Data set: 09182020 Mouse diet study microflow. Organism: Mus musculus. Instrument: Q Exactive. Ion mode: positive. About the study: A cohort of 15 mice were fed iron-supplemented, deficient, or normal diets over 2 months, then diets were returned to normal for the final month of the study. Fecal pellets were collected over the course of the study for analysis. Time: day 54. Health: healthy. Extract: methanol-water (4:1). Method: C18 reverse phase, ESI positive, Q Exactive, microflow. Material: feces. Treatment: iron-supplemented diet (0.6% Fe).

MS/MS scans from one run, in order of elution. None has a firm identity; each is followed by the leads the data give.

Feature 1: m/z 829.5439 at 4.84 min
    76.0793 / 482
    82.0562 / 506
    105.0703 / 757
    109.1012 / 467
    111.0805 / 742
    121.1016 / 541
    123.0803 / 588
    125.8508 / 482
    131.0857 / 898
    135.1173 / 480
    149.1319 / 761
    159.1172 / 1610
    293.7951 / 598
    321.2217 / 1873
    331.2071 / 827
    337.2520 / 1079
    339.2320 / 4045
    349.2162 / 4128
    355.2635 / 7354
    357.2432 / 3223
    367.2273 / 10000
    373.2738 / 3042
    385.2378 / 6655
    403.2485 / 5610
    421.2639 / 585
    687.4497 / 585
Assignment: Small ions: 159.1172 C12H15+, 131.0857 C10H11+, 123.0803 C8H11O+, 111.0805 C7H11O+, 105.0703 C8H9+. Formula: undetermined. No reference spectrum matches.

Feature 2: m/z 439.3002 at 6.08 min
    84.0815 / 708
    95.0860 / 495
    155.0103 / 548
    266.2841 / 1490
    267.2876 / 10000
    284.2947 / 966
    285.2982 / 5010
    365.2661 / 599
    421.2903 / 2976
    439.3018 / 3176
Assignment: Ion formula C21H45NO6P+; adduct and structure open. What was isolated is the M+1 isotope of that ion.

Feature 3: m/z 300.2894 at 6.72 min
    76.0763 / 10000 C3H10NO+
    95.0860 / 441 C7H11+
    165.0912 / 445
    259.1630 / 441
    283.2625 / 1012
    300.2892 / 2056 precursor
Assignment: Tentatively N-(2-hydroxypropyl)pentadecanamide, CCCCCCCCCCCCCCC(=O)NCC(C)O or a related isomer (C18H37NO2, [M+H]+).
Possible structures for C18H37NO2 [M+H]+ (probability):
- 0.65 N-(2-hydroxypropyl)pentadecanamide, CCCCCCCCCCCCCCC(=O)NCC(C)O
- 0.08 N-(3-hydroxypropyl)pentadecanamide, CCCCCCCCCCCCCCC(=O)NCCCO
- 0.27 something else

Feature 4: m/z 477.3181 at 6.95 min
    81.0705 / 481 C6H9+
    179.0699 / 2979 C10H11O3+
    433.3289 / 10000 C25H46NaO4+ (CO2 lost)
    441.3387 / 485
    477.3177 / 9028 precursor
Assignment: Best ion formula, uncertain: C26H46NaO6+.

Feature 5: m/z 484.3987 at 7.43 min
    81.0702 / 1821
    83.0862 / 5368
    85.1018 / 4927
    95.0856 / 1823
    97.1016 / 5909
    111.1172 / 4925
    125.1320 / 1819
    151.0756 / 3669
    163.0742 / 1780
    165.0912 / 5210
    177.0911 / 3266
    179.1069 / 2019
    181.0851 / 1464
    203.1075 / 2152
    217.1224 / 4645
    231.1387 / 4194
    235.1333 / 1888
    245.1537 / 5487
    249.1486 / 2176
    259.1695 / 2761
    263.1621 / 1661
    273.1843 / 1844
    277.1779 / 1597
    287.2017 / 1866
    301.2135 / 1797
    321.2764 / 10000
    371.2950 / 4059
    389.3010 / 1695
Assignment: Small ions: 111.1172 C8H15+, 97.1016 C7H13+, 95.0856 C7H11+, 85.1018 C6H13+, 83.0862 C6H11+, 81.0702 C6H9+. Formula: undetermined. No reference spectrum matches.
